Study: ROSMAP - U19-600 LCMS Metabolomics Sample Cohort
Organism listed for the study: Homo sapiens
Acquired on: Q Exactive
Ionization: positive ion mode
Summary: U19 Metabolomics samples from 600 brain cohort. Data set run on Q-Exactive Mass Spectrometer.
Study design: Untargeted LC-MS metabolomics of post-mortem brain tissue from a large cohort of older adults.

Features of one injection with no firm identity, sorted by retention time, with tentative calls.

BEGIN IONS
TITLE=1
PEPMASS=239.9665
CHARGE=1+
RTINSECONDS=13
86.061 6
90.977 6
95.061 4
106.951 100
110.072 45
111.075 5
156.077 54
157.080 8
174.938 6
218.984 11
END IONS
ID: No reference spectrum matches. Formula: undetermined.

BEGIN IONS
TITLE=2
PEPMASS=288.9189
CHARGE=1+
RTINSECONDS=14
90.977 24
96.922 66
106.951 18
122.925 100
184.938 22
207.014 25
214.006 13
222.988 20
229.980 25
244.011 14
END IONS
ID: Likely inorganic or metal-containing ion.

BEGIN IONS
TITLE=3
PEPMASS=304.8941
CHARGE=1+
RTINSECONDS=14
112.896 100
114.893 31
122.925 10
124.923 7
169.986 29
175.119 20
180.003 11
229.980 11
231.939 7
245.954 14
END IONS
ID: Likely inorganic or metal-containing ion. A better scan would help confirm this.

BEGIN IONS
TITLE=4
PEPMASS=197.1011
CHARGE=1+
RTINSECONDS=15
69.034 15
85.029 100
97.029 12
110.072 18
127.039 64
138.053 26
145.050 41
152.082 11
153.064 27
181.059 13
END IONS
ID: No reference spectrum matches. Formula: undetermined.

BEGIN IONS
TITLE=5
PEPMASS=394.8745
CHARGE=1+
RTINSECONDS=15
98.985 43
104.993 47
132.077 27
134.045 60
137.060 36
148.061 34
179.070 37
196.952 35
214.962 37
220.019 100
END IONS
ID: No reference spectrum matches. Formula: undetermined. By mass alone: 148.061 C5H10NO4+, 137.060 C8H9O2+.

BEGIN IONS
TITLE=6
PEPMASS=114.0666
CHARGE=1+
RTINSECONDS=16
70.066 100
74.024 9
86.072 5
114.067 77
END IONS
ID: Ion formula probably C4H8N3O+.

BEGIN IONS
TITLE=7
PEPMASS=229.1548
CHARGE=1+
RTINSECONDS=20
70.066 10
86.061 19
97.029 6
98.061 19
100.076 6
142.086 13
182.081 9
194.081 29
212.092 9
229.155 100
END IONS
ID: Ion formula probably C11H21N2O3+.
Assigned peaks: 70.066 = C4H8N+ (loss of C7H13NO3) | 86.061 = C4H8NO+ (loss of C7H13NO2) | 97.029 = C5H5O2+ (loss of C6H16N2O) | 98.061 = C5H8NO+ (loss of C6H13NO2) | 100.076 = C5H10NO+ (loss of C6H11NO2) | 142.086 = C7H12NO2+ (loss of C4H9NO) | 229.155 = C11H21N2O3+ (precursor)

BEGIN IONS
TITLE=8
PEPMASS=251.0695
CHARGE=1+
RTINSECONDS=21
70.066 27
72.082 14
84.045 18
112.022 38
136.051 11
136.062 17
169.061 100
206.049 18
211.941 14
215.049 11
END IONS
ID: C8H15N2O5S+; most likely C8H14N2O5S as [M+H]+. No structure assigned. Class: Carboxylic acids and derivatives. A better scan would help confirm this.
Assigned peaks: 70.066 = C4H8N+ (loss of C4H7NO5S) | 72.082 = C4H10N+ (loss of C4H5NO5S) | 84.045 = C4H6NO+ (loss of C4H9NO4S) | 112.022 = C5H6NS+ (loss of C3H9NO5) | 169.061 = C7H9N2O3+ (loss of CH6O2S) | 206.049 = C7H12NO4S+ (loss of CH3NO) | 215.049 = C8H11N2O3S+ (loss of 2 H2O)
